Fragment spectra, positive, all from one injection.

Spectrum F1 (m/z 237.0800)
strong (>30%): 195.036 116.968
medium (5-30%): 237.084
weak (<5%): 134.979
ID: Probably not a sample metabolite as such: calcium adduct ion, CaC8H21O3S+. Confidence 0.93. It comes off at 4935 s.

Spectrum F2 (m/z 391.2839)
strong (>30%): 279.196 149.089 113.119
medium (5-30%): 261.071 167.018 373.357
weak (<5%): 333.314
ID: Best ion formula, uncertain: C24H39O4+. Some main peaks are unassigned, so the spectrum may be mixed. It comes off at 4937 s.

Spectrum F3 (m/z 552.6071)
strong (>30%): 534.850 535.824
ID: Best ion formula, uncertain: C37H78NO+. It comes off at 4937 s.

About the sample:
Organism: Homo sapiens
Mass spectrometer: LTQ Orbitrap Velos
Material: primary human airway epithelial cells
Treatment: mock infection
Time: 24 h
Method: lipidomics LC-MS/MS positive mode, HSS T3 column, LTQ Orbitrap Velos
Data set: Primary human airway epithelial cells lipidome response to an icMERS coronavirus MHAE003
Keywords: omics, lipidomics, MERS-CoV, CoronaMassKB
